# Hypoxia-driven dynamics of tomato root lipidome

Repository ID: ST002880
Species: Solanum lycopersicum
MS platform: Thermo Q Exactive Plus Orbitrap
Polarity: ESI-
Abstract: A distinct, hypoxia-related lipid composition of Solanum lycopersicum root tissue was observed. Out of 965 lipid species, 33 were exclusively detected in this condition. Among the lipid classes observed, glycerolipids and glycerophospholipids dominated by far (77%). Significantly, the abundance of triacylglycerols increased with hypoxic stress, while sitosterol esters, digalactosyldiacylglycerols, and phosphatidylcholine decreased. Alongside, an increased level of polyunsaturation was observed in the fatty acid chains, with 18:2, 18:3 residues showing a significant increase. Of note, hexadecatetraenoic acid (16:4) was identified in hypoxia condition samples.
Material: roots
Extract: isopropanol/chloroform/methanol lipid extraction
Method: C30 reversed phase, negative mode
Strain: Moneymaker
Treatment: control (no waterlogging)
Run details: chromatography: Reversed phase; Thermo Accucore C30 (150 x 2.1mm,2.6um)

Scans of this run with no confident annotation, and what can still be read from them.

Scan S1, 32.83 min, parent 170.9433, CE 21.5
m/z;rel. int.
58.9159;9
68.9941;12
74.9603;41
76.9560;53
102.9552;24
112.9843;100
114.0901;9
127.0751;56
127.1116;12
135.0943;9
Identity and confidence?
Reads as inorganic or metal-containing ion. Confidence 0.80. The spectrum may be mixed.

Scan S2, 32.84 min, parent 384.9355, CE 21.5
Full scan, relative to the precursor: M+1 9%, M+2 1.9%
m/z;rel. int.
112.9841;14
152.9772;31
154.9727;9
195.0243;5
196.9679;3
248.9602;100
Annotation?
Reads as inorganic or metal-containing ion. Confidence 0.80.

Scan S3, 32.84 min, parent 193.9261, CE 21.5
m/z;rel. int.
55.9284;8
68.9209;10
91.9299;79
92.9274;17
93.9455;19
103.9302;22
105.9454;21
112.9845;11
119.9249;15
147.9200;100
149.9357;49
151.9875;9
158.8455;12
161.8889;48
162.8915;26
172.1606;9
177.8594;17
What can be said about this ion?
Reads as inorganic or metal-containing ion. Confidence 0.80. The spectrum may be mixed.

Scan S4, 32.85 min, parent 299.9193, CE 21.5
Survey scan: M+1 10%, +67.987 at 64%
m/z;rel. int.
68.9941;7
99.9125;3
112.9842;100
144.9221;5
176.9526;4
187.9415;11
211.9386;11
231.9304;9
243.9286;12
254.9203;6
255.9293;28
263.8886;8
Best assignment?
Reads as inorganic or metal-containing ion. Confidence 0.80.

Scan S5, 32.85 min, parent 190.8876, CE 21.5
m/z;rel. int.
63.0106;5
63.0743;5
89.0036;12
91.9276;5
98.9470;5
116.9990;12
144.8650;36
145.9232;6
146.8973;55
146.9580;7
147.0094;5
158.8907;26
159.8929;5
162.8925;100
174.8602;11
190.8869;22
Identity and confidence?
Reads as inorganic or metal-containing ion. Confidence 0.80. The spectrum may be mixed.

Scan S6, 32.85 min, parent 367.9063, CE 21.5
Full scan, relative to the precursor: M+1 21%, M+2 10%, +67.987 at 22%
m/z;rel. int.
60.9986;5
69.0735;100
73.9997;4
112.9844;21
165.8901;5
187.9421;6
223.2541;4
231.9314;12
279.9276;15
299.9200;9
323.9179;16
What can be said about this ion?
Reads as inorganic or metal-containing ion. Confidence 0.80.

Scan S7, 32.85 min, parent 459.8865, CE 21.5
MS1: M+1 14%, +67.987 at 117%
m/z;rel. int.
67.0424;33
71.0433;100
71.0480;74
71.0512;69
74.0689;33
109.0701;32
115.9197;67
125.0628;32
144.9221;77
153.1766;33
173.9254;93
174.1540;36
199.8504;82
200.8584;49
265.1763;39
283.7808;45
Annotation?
Reads as inorganic or metal-containing ion. A better scan would help confirm this. Confidence 0.78.

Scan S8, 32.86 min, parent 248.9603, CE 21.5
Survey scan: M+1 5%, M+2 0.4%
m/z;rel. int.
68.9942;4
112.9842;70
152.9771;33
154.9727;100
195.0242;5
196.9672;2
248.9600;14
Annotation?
Reads as inorganic or metal-containing ion. Confidence 0.80.
